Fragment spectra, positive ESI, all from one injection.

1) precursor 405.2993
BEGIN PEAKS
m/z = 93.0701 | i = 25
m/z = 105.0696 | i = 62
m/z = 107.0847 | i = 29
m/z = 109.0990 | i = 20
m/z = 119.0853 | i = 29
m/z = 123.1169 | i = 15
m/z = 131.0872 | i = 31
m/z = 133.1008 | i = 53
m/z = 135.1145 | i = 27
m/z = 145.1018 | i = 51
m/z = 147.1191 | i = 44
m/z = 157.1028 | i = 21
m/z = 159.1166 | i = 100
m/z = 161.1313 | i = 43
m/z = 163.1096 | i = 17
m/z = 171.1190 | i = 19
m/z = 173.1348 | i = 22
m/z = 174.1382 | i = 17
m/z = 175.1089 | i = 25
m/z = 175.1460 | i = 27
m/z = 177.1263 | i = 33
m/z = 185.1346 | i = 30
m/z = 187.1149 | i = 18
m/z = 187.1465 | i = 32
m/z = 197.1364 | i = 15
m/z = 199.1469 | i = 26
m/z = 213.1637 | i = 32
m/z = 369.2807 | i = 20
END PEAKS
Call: Composition C25H41O4+; not identified further. tR 6.0 min.

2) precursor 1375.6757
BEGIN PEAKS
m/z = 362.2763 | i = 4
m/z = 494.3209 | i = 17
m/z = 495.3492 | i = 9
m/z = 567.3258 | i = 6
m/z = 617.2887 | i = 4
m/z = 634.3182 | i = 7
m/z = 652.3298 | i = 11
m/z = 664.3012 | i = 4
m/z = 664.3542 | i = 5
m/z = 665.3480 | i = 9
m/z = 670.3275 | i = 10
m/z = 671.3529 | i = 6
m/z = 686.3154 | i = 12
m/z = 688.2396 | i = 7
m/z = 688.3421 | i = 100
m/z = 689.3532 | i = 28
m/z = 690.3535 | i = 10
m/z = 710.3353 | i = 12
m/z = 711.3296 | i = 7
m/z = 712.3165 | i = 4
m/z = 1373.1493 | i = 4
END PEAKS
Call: Ion formula probably C66H109N2O24P2+. Another ion of the same compound would help confirm this. Much of the strong signal is not assigned to this ion. tR 6.2 min.

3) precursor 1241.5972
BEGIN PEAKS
m/z = 155.0093 | i = 9 | id = C3H8O5P+
m/z = 189.1652 | i = 3
m/z = 269.2269 | i = 19
m/z = 270.2262 | i = 3
m/z = 287.2359 | i = 17 | id = C20H31O+
m/z = 317.0643 | i = 14
m/z = 335.0719 | i = 14 | id = C9H20O11P+
m/z = 361.2727 | i = 100 | id = C23H37O3+
m/z = 362.2746 | i = 31
m/z = 363.2827 | i = 5
m/z = 441.2450 | i = 8
m/z = 603.2936 | i = 37
m/z = 604.2997 | i = 11
m/z = 621.3077 | i = 10
m/z = 622.0275 | i = 7
END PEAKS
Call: Ion formula probably C58H99O24P2+. Likely class: Glycerophospholipids. tR 6.3 min.

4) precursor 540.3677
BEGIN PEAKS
m/z = 81.0706 | i = 5
m/z = 86.0966 | i = 5 | id = C5H12N+
m/z = 104.1069 | i = 30 | id = C5H14NO+
m/z = 124.9971 | i = 12
m/z = 126.0222 | i = 6
m/z = 146.9825 | i = 7
m/z = 155.0809 | i = 5
m/z = 181.0222 | i = 5
m/z = 184.0726 | i = 100
m/z = 185.0791 | i = 6
m/z = 314.1641 | i = 6
m/z = 334.9682 | i = 4
m/z = 480.2261 | i = 4
m/z = 540.3689 | i = 8 | id = precursor
END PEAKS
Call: Ion formula probably C26H55NO8P+. This spectrum alone may not be enough to confirm it. tR 6.8 min.

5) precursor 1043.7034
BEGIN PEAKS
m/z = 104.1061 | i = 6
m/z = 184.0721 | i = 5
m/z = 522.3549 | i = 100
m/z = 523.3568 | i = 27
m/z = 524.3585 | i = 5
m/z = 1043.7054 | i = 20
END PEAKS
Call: Composition C52H105N2O14P2+; not identified further. Much of the strong signal is not assigned to this ion. tR 6.8 min.

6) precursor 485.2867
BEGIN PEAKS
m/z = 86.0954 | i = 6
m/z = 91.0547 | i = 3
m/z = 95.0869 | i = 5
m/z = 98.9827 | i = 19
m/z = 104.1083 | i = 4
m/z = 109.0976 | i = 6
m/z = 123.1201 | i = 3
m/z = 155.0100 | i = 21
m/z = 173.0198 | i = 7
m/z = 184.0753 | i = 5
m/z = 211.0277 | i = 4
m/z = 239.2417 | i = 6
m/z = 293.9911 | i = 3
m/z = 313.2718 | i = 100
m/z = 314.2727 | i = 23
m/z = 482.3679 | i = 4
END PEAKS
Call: Fragments with one fitting formula: 86.0954 C5H12N+. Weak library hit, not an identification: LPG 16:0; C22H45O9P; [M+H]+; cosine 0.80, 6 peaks. tR 6.9 min.

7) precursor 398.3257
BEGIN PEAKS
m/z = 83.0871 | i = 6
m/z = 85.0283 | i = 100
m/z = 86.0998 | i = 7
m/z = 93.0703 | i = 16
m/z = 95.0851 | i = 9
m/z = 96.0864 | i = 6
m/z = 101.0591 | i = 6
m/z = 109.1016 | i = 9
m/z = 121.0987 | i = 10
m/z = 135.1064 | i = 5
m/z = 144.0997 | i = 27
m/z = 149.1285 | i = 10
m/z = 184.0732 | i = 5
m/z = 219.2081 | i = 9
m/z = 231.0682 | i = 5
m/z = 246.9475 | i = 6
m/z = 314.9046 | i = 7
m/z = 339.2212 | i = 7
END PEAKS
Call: Fragments with one fitting formula: 149.1285 C6H17N2O2+, 101.0591 C5H9O2+, 95.0851 C7H11+, 85.0283 C4H5O2+. Tentative formulas, best first: C23H44NO4+, score 0.11. tR 6.9 min.

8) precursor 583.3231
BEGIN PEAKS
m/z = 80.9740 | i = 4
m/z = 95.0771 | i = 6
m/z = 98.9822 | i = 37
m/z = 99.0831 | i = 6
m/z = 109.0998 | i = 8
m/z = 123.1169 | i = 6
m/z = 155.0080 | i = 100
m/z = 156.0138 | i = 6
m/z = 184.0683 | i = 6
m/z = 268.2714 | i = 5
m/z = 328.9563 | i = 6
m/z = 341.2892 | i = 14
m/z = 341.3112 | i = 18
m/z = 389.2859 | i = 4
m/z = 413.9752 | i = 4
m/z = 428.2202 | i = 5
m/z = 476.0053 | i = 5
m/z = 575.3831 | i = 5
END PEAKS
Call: Composition C27H52O11P+; not identified further. Another ion of the same compound would help confirm this. Much of the strong signal is not assigned to this ion. tR 7.1 min.

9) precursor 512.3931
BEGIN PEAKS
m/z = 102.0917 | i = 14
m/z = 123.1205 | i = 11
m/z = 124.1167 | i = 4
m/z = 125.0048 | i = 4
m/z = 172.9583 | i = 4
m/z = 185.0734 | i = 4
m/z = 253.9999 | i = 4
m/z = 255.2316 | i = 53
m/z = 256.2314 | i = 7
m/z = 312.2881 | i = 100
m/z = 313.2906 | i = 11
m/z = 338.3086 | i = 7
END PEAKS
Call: Tentative formulas, best first: C29H54NO6+, score 0.35. tR 7.4 min.

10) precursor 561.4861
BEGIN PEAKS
m/z = 95.0850 | i = 69 | id = C7H11+
m/z = 97.0998 | i = 45 | id = C7H13+
m/z = 107.0861 | i = 52
m/z = 109.1002 | i = 50 | id = C8H13+
m/z = 111.1156 | i = 45 | id = C8H15+
m/z = 119.0868 | i = 22
m/z = 121.1000 | i = 47 | id = C9H13+
m/z = 123.1176 | i = 20
m/z = 133.1008 | i = 55 | id = C10H13+
m/z = 135.1170 | i = 30 | id = C10H15+
m/z = 137.0949 | i = 27 | id = C9H13O+
m/z = 137.1328 | i = 24 | id = C10H17+
m/z = 147.1168 | i = 56 | id = C11H15+
m/z = 149.1322 | i = 35 | id = C11H17+
m/z = 151.1140 | i = 26
m/z = 161.1309 | i = 48 | id = C12H17+
m/z = 163.1474 | i = 39 | id = C12H19+
m/z = 165.1298 | i = 21
m/z = 165.1622 | i = 20 | id = C12H21+
m/z = 175.1483 | i = 37 | id = C13H19+
m/z = 179.1449 | i = 38
m/z = 181.1599 | i = 20
m/z = 189.1604 | i = 35
m/z = 203.1804 | i = 22
m/z = 245.2239 | i = 100
m/z = 263.2355 | i = 81 | id = C18H31O+
m/z = 377.3426 | i = 21
m/z = 543.4803 | i = 19
END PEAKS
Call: Composition C36H65O4+; not identified further. Likely class: Fatty Acyls. tR 8.3 min.

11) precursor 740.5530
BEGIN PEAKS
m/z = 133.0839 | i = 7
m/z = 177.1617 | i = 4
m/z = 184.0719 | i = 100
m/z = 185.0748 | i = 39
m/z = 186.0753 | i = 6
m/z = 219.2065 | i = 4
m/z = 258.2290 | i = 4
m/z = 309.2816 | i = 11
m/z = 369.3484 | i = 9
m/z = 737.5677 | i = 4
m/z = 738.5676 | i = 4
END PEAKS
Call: Probably PC O-34:4, C42H78NO7P, as [M+H]+. tR 8.6 min.

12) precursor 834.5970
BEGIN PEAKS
m/z = 146.9812 | i = 16
m/z = 184.0726 | i = 100
m/z = 207.9973 | i = 7
m/z = 221.0468 | i = 3
m/z = 268.0074 | i = 3
m/z = 283.9942 | i = 8 | id = C10H7NO7P+
m/z = 506.3503 | i = 4
m/z = 649.5194 | i = 7
m/z = 651.5283 | i = 10 | id = C36H76O7P+
m/z = 773.5014 | i = 3
m/z = 775.5369 | i = 4
m/z = 776.5140 | i = 6
m/z = 832.5928 | i = 5
END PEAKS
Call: Ion C48H85NO8P+, likely [M+H]+ of C48H84NO8P; structure open. Likely class: Glycerophospholipids. tR 8.7 min.

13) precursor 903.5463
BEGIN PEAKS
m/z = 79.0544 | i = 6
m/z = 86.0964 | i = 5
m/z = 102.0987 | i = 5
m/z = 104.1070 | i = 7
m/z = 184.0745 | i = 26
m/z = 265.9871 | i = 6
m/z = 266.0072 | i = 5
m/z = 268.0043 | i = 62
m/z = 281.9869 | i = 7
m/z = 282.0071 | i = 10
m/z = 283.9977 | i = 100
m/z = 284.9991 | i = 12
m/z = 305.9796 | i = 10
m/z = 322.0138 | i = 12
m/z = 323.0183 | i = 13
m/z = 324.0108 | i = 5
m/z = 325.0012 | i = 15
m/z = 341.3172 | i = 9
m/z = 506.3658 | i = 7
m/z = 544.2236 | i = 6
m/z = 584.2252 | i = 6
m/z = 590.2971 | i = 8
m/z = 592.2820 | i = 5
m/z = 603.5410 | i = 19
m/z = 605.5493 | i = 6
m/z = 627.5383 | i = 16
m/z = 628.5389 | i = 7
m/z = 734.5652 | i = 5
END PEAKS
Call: Fragments with one fitting formula: 104.1070 C5H14NO+, 86.0964 C5H12N+, 79.0544 C6H7+. tR 9.2 min.

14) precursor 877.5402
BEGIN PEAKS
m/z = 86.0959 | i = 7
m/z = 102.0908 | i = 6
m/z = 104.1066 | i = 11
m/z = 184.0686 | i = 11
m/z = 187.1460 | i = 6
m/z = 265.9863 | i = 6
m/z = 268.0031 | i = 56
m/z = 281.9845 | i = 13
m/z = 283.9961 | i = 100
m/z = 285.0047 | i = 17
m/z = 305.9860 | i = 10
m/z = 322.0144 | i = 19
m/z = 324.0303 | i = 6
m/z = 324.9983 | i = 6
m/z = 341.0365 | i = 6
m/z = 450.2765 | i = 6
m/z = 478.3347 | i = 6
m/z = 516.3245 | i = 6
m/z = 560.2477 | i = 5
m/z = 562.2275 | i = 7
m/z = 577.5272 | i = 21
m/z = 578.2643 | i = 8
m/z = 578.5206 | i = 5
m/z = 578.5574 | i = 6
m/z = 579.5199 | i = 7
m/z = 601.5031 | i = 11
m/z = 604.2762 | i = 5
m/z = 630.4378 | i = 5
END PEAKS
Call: Fragments with one fitting formula: 104.1066 C5H14NO+, 102.0908 C5H12NO+, 86.0959 C5H12N+. tR 9.5 min.

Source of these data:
Sample origin: Mus musculus
MS platform: maXis
Material: liver
Treatment: antibiotics and bile acid gavage
Dataset: Antibiotic Mice Liver data
